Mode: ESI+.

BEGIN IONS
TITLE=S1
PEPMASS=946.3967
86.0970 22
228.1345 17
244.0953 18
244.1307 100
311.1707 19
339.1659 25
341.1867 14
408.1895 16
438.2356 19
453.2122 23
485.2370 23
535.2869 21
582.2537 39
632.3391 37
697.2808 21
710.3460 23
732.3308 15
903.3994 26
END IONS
Small ions: 86.0970 C5H12N+. Often a marker: 86.0970 (leucine or isoleucine immonium); isomers are possible. Eluted at 218 s.

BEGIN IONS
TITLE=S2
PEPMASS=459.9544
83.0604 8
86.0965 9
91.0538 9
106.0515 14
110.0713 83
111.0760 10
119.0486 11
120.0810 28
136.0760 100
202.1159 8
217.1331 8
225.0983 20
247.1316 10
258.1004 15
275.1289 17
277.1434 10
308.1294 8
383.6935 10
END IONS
Small ions: 120.0810 C8H10N+, 86.0965 C5H12N+, 83.0604 C4H7N2+. Often a marker: 120.0810 (phenylalanine immonium); isomers are possible. Eluted at 221 s.

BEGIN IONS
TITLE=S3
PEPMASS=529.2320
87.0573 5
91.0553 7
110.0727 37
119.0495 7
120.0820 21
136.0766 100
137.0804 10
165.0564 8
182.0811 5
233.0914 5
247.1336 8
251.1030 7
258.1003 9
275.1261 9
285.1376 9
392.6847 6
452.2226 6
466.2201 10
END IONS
Small ions: 136.0766 C8H10NO+, 120.0820 C8H10N+, 91.0553 C7H7+. Often a marker: 136.0766 (tyrosine immonium), 120.0820 (phenylalanine immonium); isomers are possible. Eluted at 222 s.

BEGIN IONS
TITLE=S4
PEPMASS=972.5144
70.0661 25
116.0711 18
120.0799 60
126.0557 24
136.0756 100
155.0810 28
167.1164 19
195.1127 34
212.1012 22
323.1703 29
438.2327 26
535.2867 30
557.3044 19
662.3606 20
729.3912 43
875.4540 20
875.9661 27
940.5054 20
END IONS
Small ions: 126.0557 C6H8NO2+, 116.0711 C5H10NO2+, 70.0661 C4H8N+. Often a marker: 70.0661 (proline immonium); isomers are possible. Eluted at 275 s.

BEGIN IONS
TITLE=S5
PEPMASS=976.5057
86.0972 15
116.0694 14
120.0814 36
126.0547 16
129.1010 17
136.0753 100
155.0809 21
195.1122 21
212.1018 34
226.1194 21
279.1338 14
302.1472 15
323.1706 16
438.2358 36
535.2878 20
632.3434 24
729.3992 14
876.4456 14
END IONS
Small ions: 120.0814 C8H10N+, 86.0972 C5H12N+. Often a marker: 120.0814 (phenylalanine immonium); isomers are possible. Eluted at 275 s.

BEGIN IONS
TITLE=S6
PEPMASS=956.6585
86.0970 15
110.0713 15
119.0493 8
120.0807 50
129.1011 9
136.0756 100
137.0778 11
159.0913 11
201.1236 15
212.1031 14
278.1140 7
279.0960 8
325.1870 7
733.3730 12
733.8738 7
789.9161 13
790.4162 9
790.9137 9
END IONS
Small ions: 120.0807 C8H10N+, 86.0970 C5H12N+. Often a marker: 120.0807 (phenylalanine immonium), 86.0970 (leucine or isoleucine immonium); isomers are possible. Eluted at 281 s.

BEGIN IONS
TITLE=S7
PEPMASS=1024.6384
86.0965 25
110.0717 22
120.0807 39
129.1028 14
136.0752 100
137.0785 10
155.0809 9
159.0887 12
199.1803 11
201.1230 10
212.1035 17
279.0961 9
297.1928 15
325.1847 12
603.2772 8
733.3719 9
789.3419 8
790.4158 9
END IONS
Small ions: 120.0807 C8H10N+, 86.0965 C5H12N+. Often a marker: 120.0807 (phenylalanine immonium), 86.0965 (leucine or isoleucine immonium); isomers are possible. Eluted at 282 s.

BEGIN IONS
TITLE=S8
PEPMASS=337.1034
110.0727 6
117.0342 18 C8H5O+
134.0354 4
144.0783 12
145.0283 60 C9H5O2+
146.0323 6
149.0588 9
177.0537 100
178.0573 4
END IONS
Likely p-Hydroxyphenethyl trans-ferulate, COc1cc(C=CC(=O)OCCc2ccc(O)cc2)ccc1O or a close isomer (C18H18O5, [M+Na]+). Eluted at 293 s.
Structure candidates for C18H18O5 [M+Na]+, most likely first: p-Hydroxyphenethyl trans-ferulate, COc1cc(C=CC(=O)OCCc2ccc(O)cc2)ccc1O, p=0.16; something else, p=0.84

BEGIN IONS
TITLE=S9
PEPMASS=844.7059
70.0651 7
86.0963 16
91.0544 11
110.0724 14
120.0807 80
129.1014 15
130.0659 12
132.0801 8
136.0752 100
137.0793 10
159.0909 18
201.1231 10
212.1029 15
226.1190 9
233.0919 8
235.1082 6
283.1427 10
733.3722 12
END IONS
Small ions: 130.0659 C9H8N+, 120.0807 C8H10N+, 91.0544 C7H7+, 86.0963 C5H12N+, 70.0651 C4H8N+. Often a marker: 120.0807 (phenylalanine immonium), 86.0963 (leucine or isoleucine immonium); isomers are possible. Eluted at 308 s.

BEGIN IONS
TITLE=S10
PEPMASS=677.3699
239.2349 1
313.2711 1
347.1687 1
515.3191 11 C25H48NaO9+
516.3193 3
677.3713 100 precursor
END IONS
Best ion formula, uncertain: C31H58NaO14+. Eluted at 390 s.

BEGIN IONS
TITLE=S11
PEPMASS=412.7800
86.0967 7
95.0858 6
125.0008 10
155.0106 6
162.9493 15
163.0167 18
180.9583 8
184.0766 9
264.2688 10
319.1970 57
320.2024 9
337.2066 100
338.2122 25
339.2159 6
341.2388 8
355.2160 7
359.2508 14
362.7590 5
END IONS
Small ions: 95.0858 C7H11+, 86.0967 C5H12N+. Eluted at 447 s.

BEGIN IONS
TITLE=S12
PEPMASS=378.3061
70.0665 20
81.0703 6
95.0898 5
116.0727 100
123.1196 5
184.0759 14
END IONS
Small ions: 81.0703 C6H9+, 70.0665 C4H8N+. Often a marker: 70.0665 (proline immonium); isomers are possible. Eluted at 465 s.

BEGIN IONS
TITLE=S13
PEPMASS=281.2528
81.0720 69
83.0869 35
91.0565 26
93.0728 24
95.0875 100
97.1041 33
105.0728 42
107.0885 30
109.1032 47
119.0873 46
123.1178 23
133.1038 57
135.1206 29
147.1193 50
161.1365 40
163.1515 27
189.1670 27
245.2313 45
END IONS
Mass differences fit 2 H2O to 245.2313. Eluted at 483 s.

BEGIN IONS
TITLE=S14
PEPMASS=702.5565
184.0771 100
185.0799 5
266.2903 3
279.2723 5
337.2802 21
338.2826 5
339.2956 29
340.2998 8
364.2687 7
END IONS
Tentatively the lipid SM 34:2;O2 (C39H77N2O6P, [M+H]+). What was isolated is the M+1 isotope of that ion. Eluted at 488 s.

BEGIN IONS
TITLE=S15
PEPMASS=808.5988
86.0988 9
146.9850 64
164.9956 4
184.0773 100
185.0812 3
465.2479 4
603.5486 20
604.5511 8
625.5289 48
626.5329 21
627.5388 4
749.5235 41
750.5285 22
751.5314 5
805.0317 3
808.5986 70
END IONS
Mass differences fit C3H9N to 749.5235. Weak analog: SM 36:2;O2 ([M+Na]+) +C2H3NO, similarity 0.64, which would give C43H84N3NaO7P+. Eluted at 493 s.

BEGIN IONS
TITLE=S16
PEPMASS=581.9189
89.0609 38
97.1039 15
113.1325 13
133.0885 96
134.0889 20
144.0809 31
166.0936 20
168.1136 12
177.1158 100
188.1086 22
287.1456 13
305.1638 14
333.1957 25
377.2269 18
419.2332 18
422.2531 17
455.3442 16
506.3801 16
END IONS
Small ions: 144.0809 C10H10N+, 113.1325 C8H17+, 89.0609 C4H9O2+. Often a marker: 89.0609 (polyethylene glycol unit); isomers are possible. Eluted at 506 s.

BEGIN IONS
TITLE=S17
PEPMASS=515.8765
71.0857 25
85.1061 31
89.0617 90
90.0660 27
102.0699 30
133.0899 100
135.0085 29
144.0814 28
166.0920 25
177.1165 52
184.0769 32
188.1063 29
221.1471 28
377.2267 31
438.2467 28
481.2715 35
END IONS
Small ions: 144.0814 C10H10N+, 71.0857 C5H11+. Eluted at 506 s.

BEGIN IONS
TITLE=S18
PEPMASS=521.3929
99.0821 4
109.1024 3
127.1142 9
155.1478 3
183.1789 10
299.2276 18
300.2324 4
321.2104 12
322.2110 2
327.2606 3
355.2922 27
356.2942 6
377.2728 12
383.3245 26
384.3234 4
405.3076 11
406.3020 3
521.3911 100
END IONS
Small ions: 109.1024 C8H13+. Eluted at 606 s.

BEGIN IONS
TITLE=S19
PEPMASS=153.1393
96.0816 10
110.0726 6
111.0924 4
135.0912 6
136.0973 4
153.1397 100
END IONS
Composition C9H17N2+; not identified further. Eluted at 727 s.

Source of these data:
Organism or sample type: Homo sapiens
Acquired on: maXis
Preparation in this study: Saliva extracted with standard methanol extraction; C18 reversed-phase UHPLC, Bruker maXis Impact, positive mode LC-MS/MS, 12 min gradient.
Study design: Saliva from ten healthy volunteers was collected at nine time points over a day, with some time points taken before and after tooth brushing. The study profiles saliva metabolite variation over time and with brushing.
This injection: time: time point 7; extract: methanol; treatment: before tooth brushing; material: saliva
Data set: SEED - Saliva Metabolomics
MassIVE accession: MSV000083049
